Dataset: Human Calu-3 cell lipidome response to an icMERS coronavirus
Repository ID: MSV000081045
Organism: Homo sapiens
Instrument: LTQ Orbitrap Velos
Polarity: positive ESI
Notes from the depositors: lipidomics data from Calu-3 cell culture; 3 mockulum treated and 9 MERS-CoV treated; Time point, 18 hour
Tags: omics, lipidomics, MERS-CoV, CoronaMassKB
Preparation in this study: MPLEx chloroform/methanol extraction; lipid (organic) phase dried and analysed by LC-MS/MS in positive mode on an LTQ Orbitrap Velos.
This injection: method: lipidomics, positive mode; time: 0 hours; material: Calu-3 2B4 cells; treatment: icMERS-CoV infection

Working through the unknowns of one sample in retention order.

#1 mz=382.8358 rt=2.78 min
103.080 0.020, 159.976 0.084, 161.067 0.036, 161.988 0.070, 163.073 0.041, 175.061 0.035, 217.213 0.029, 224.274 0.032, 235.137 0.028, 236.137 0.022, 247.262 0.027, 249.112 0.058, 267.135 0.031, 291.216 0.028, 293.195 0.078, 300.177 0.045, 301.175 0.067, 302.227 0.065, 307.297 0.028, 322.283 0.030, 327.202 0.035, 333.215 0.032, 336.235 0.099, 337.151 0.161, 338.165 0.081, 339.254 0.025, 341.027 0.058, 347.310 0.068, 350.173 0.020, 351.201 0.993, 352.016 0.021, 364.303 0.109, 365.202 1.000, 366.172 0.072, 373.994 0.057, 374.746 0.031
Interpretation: Reads as inorganic or metal-containing ion. This scan alone may not settle the call.

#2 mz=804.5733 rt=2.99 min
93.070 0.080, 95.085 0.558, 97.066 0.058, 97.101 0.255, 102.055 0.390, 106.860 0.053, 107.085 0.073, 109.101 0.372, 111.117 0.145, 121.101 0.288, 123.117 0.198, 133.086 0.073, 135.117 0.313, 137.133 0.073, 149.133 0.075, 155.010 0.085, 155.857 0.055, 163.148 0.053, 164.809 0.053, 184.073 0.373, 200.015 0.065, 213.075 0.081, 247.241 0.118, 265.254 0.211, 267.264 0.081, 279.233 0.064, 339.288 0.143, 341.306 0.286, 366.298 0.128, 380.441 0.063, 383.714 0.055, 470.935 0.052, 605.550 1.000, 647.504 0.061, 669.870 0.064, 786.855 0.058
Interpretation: Likely formula C43H82NO10P ([M+H]+, ion C43H83NO10P+). Class: Glycerophospholipids.
Peak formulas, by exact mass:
m/z 647.504 C36H72O7P+ (loss of C7H11NO3)
m/z 605.550 C39H73O4+ (loss of C4H10NO6P)
m/z 341.306 C21H41O3+
m/z 339.288 C21H39O3+
m/z 279.233 C18H31O2+
m/z 247.241 C18H31+
m/z 184.073 C5H15NO4P+
m/z 163.148 C12H19+
m/z 155.010 C3H8O5P+
m/z 149.133 C11H17+
m/z 137.133 C10H17+
m/z 135.117 C10H15+
m/z 123.117 C9H15+
m/z 121.101 C9H13+
m/z 111.117 C8H15+
m/z 109.101 C8H13+
m/z 107.085 C8H11+
m/z 102.055 C4H8NO2+
m/z 97.101 C7H13+
m/z 97.066 C6H9O+
m/z 95.085 C7H11+
m/z 93.070 C7H9+
Candidates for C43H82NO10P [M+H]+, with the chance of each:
PT(18:0/18:1(9Z)), CCCCCCCCC=CCCCCCCCC(=O)OC(COC(=O)CCCCCCCCCCCCCCCCC)COP(=O)(O)OC(C)C(N)C(=O)O (30%)
CCCCCCCCC=CCCCCCCCC(=O)OC(COC(=O)CCCCCCCCCCCCCCCCC)COP(=O)(O)OCCNCC(=O)O (28%)
CCCCCCCCC=CCCCCCCCC(=O)OC(COC(=O)CCCCCCCCCCCCCCCCC)COP(=O)(O)OCC(NC)C(=O)O (4%)
something else (38%)

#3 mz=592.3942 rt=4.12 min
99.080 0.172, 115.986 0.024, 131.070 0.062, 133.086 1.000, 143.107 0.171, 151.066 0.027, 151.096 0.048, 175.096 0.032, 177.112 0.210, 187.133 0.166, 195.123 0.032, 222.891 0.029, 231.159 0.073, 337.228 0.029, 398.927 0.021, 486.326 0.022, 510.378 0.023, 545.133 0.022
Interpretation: Fragments with one fitting formula: 143.107 C8H15O2+, 133.086 C6H13O3+, 131.070 C6H11O3+, 99.080 C6H11O+. Commonly read as 133.086 (polyethylene glycol unit), though other structures fit. Candidate ion formulas, none certain: C32H54N3O7+ (score 0.48, explains 81%). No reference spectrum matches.

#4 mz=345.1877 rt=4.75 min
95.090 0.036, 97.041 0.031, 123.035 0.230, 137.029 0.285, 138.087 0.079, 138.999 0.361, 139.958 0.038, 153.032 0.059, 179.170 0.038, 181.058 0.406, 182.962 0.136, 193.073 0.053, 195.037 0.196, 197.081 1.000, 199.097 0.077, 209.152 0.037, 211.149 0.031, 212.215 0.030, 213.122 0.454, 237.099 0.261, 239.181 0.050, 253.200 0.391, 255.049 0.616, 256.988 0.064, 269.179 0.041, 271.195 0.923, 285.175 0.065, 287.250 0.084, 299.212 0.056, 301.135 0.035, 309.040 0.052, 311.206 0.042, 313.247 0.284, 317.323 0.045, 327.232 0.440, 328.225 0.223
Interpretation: Ion formula probably C21H29O2S+. This spectrum alone may not be enough to confirm it. Some main peaks are unassigned, so the spectrum may be mixed.

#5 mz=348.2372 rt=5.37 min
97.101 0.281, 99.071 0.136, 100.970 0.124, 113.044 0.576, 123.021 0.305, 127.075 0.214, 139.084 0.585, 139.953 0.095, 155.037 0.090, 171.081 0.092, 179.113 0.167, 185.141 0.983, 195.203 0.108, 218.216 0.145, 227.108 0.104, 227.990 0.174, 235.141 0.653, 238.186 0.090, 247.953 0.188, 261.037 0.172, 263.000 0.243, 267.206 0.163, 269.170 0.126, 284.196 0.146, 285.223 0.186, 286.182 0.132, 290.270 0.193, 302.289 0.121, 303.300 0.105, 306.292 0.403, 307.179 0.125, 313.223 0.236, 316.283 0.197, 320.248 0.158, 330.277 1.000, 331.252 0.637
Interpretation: Fragments with one fitting formula: 127.075 C7H11O2+, 97.101 C7H13+. No formula scored well. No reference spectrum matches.

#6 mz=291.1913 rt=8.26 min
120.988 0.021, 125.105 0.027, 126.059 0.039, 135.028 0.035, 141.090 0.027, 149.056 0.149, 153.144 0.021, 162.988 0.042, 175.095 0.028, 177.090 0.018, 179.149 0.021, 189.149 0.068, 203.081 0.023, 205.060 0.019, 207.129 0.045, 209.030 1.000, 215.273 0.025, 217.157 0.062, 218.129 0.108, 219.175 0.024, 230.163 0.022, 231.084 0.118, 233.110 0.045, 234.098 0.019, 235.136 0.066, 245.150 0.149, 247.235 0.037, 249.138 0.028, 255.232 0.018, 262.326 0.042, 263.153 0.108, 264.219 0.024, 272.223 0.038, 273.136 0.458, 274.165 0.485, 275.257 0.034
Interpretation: Precursor loses NH3 to 274.165, C2H6O to 245.150. No formula scored well. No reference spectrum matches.

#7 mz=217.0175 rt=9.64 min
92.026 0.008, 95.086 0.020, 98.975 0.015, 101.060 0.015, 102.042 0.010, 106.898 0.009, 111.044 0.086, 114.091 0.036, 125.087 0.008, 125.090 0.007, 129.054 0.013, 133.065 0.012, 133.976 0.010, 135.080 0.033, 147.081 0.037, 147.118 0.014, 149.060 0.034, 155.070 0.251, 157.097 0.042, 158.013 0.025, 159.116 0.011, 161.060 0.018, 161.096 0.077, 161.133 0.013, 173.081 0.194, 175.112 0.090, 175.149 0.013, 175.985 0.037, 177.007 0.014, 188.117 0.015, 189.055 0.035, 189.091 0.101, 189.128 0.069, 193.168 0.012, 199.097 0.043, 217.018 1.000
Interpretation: Fragments with one fitting formula: 111.044 C6H7O2+. No formula scored well. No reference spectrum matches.

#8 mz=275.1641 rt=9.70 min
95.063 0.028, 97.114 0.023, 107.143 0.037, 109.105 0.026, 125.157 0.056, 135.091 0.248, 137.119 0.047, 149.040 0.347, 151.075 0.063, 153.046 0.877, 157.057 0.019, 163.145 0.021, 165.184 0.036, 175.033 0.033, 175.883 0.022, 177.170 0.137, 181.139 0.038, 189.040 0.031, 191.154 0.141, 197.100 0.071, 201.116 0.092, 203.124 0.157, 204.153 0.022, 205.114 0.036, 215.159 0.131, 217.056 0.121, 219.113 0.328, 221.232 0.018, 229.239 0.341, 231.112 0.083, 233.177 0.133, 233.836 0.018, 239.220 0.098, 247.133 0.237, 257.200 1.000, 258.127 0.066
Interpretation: Composition C17H23O3+; not identified further. This scan alone may not settle the call. Some main peaks are unassigned, so the spectrum may be mixed.

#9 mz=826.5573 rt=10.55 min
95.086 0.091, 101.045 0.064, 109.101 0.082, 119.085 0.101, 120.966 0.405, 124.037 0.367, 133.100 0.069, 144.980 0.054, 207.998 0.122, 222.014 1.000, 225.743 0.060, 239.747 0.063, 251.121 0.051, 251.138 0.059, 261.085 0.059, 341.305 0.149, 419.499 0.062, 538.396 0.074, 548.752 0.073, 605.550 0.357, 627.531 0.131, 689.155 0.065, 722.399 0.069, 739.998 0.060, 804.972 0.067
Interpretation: Ion formula probably C43H82NNaO10P+.
Peak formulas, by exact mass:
m/z 627.531 C39H72NaO4+ (loss of C4H10NO6P)
m/z 341.305 C21H41O3+
m/z 261.085 C9H19NaO5P+
m/z 222.014 C4H10NNaO6P+
m/z 207.998 C3H8NNaO6P+
m/z 124.037 C4H7NNaO2+
m/z 119.085 C9H11+
m/z 109.101 C8H13+
m/z 95.086 C7H11+
Candidates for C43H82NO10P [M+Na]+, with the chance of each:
CCCCCCCCC=CCCCCCCCC(=O)OC(COC(=O)CCCCCCCCCCCCCCCCC)COP(=O)(O)OCCNCC(=O)O (7%)
PT(18:0/18:1(9Z)), CCCCCCCCC=CCCCCCCCC(=O)OC(COC(=O)CCCCCCCCCCCCCCCCC)COP(=O)(O)OC(C)C(N)C(=O)O (6%)
something else (87%)

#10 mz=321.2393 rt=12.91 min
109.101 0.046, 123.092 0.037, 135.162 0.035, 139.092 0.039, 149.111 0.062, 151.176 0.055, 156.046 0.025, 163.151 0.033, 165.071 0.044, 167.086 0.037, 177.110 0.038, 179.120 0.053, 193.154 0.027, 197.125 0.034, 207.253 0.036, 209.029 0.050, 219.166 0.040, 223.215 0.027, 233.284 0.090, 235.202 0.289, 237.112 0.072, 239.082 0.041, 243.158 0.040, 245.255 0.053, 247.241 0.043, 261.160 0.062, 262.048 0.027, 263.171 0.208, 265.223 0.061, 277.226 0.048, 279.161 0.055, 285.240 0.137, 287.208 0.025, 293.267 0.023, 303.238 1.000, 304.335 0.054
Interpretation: Ion formula probably C18H34NaO3+. This spectrum alone may not be enough to confirm it. Some main peaks are unassigned, so the spectrum may be mixed.

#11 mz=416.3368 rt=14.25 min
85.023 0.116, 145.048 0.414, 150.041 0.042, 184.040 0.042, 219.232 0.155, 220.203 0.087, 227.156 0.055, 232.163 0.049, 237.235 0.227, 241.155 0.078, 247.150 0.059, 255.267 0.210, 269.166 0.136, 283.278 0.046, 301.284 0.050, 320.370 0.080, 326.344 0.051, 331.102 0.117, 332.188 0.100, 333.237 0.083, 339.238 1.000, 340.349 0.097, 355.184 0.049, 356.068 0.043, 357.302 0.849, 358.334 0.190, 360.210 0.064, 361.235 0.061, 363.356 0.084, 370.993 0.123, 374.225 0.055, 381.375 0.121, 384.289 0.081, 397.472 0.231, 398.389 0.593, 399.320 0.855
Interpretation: Ion formula probably C23H46NO5+. This scan alone may not settle the call. Some main peaks are unassigned, so the spectrum may be mixed.

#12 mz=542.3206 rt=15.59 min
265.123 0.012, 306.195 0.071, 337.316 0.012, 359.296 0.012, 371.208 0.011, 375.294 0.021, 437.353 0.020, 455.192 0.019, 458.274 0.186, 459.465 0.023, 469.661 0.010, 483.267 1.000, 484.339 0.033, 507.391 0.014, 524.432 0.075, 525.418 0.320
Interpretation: Composition C26H50NNaO7P+; not identified further. This scan alone may not settle the call. Some main peaks are unassigned, so the spectrum may be mixed.

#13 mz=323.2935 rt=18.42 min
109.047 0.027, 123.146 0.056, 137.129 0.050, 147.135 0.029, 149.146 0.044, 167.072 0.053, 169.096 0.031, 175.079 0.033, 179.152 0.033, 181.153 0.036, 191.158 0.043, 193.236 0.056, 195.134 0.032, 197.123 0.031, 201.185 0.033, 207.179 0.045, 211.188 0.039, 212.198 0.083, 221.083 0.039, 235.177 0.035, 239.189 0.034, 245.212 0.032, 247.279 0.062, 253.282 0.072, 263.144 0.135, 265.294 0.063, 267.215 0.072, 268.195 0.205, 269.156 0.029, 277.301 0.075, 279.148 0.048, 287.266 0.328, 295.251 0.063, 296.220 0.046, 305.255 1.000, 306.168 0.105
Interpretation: Composition C21H39O2+; not identified further. This scan alone may not settle the call. Some main peaks are unassigned, so the spectrum may be mixed.

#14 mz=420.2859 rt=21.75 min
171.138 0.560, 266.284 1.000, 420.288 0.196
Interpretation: Ion formula probably C21H43NO5P+. This ion alone may not settle the call.
Peak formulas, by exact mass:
m/z 420.288 precursor
m/z 266.284 C18H36N+ (loss of C3H7O5P)
m/z 171.138 C10H19O2+

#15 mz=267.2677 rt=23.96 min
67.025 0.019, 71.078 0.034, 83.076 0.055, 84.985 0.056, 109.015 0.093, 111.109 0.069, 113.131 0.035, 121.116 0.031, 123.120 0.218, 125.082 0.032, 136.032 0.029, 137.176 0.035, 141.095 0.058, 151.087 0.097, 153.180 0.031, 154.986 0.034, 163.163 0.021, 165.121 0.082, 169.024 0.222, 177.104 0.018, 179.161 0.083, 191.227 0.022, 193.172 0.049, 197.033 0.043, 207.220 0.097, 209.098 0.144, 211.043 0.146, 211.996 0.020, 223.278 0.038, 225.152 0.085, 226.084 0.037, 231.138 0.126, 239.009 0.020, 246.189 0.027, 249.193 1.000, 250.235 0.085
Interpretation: No formula scored well. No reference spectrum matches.

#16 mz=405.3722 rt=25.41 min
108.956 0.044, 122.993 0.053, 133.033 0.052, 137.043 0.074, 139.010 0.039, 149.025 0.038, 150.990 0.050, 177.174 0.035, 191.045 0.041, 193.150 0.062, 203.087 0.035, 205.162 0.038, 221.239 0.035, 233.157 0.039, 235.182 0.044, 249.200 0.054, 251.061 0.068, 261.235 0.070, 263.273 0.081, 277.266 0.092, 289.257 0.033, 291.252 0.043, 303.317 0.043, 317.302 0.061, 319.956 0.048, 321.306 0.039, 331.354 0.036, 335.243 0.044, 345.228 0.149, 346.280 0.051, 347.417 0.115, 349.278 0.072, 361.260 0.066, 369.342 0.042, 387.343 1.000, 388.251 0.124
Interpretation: Ion formula probably C27H49O2+. This scan alone may not settle the call. Some main peaks are unassigned, so the spectrum may be mixed.
